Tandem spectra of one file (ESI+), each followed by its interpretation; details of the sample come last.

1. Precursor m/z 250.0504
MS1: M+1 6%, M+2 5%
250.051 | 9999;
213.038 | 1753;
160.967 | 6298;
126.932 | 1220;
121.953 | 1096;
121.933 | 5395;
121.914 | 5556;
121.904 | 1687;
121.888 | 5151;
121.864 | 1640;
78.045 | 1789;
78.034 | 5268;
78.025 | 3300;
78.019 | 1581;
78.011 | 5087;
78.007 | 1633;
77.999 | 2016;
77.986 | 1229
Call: The ion is C7H17KNO4S+. Another ion of the same compound would help confirm this. Elutes at 399 s.

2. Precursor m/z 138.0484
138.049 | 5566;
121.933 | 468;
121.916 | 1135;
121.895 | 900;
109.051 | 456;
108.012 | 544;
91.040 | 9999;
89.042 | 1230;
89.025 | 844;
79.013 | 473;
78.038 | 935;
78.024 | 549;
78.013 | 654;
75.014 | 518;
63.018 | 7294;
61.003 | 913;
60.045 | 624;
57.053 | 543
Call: Neutral losses: C2H5NO2 to 63.018. Elutes at 484 s.

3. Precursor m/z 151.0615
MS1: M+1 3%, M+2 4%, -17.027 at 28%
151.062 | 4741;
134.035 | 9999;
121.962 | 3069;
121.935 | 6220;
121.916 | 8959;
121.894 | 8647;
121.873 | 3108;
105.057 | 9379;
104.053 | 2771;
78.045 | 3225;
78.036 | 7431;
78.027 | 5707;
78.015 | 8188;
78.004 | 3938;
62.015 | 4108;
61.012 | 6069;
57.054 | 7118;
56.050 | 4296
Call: The ion is C5H12NO2S+. What was isolated is the M+1 isotope of that ion. Elutes at 486 s.

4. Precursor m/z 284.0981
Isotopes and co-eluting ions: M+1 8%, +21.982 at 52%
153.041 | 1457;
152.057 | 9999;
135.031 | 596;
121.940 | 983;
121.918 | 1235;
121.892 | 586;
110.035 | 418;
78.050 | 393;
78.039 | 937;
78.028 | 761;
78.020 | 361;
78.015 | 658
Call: Likely formula C10H13N5O5 ([M+H]+, ion C10H14N5O5+). A better scan would help confirm this. Confidence 0.77. Elutes at 540 s.
Peaks:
- 110.035 = C4H4N3O+
- 135.031 = C5H3N4O+
- 153.041 = C5H5N4O2+
Possible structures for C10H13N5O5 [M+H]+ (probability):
- Guanosine, Nc1nc2c(ncn2C2OC(CO)C(O)C2O)c(=O)[nH]1 0.35
- Crotonoside, Nc1nc(O)nc2c1ncn2C1OC(CO)C(O)C1O 0.04
- something else 0.61

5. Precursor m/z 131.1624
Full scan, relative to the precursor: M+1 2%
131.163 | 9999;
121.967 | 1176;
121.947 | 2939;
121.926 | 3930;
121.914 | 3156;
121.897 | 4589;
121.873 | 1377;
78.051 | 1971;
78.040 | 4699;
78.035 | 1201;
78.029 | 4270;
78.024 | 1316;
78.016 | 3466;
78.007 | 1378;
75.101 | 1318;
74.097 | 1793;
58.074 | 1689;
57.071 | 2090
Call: Neutral losses: C4H8 to 75.101. Elutes at 618 s.

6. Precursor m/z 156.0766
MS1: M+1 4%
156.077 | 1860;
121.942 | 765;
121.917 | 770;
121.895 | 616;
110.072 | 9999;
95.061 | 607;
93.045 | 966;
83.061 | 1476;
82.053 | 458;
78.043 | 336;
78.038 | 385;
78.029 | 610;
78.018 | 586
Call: [M+H]+ of C6H9N3O2, probably histidine, NC(Cc1c[nH]cn1)C(=O)O. Confidence 0.81. Elutes at 651 s.
Peaks:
- 83.061 = C4H7N2+ (piece *Cc1c[nH]cn1)
- 93.045 = C5H5N2+ (CH5NO2 lost)
- 95.061 = C5H7N2+ (CH3NO2 lost)
- 110.072 = C5H8N3+ histidine immonium
- 156.077 = precursor
Possible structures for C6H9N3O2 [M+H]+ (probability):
- histidine, NC(Cc1c[nH]cn1)C(=O)O 0.81
- something else 0.19

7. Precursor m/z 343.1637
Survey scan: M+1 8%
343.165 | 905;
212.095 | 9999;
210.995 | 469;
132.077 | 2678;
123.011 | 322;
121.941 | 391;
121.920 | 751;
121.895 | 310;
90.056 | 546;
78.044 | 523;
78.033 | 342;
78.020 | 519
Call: Ranked ion formulas (unconfirmed): C19H23N2O4+ (score 0.09, explains 32%). Elutes at 660 s.

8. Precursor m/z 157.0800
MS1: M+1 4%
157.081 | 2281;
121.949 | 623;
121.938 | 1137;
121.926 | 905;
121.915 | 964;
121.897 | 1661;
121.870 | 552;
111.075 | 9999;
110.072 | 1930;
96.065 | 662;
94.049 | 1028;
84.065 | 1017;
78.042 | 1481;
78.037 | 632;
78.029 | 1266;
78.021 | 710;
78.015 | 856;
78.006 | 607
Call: Neutral losses: CH2O2 to 111.075. Elutes at 668 s.

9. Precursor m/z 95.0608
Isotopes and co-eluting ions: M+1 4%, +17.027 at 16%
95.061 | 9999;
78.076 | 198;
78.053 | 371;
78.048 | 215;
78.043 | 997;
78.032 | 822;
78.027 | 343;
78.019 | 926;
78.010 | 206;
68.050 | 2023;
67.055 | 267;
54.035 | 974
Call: The ion is C5H7N2+. Elutes at 677 s.

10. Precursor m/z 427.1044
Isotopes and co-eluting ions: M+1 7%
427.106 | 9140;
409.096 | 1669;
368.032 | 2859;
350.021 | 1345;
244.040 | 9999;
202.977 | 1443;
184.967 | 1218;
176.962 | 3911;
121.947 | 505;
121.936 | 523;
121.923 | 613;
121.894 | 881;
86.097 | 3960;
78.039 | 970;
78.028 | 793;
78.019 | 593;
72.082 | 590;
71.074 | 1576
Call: Neutral losses: H2O to 409.096. Elutes at 717 s.

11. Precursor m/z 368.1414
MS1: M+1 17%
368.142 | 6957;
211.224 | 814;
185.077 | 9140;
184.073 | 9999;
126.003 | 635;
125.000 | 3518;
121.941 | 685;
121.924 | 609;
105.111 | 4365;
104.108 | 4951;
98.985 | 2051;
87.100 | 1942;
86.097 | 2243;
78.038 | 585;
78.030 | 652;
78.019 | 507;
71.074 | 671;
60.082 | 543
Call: Unknown. Elutes at 717 s.

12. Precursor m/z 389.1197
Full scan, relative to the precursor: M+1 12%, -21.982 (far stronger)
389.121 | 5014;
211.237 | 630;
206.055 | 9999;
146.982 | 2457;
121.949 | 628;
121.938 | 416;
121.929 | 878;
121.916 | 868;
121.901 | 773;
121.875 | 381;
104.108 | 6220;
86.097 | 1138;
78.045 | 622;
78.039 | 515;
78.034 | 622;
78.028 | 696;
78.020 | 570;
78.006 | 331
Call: Unknown. Elutes at 718 s.

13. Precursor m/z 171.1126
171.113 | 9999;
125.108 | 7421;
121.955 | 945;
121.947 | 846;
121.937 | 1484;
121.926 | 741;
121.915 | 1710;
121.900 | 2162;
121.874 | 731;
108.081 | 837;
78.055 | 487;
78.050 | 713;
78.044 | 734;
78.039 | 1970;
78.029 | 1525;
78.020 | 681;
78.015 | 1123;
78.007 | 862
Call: Likely formula C8H14N2O2 ([M+H]+, ion C8H15N2O2+). Elutes at 742 s.

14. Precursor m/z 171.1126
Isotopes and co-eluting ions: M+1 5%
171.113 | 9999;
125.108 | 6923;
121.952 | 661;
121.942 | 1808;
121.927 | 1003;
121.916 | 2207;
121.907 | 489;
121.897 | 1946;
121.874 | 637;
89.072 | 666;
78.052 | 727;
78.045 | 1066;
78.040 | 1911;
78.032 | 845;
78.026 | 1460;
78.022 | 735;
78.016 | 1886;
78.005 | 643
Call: Likely formula C8H14N2O2 ([M+H]+, ion C8H15N2O2+). Elutes at 819 s.

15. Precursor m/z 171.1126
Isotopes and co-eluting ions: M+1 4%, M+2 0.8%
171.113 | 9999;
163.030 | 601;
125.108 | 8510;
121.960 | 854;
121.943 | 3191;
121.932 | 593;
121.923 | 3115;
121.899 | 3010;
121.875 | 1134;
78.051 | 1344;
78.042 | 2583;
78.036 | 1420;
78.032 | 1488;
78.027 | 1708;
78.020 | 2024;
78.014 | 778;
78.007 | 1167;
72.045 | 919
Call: Likely formula C8H14N2O2 ([M+H]+, ion C8H15N2O2+). Elutes at 1335 s.

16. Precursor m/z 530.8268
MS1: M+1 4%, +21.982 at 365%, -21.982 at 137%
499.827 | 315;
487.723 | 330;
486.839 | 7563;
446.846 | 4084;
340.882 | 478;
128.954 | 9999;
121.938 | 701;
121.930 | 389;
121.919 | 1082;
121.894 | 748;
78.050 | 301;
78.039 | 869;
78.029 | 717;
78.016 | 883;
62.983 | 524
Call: Likely inorganic or metal-containing ion. Confidence 0.80. Elutes at 1485 s.

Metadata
Sample origin: Mus musculus
MS platform: Thermo Q Exactive HF hybrid Orbitrap
Study design: Mouse pancreatic cancer cells were treated with the glutamine antagonist DON, its pro-drug DRP-104, or vehicle to study effects on cellular metabolism. The design compares treated and vehicle cells by untargeted HILIC LC-MS metabolomics.
Material: cultured cells
Treatment: DRP-104 (sirpiglenastat, DON pro-drug)
This injection: chromatography: HILIC; SeQuant ZIC- pHILIC (150 x 2.1mm, 5um)
Data set: Targeting Pancreatic Cancer Metabolic Dependencies through Glutamine Antagonism.
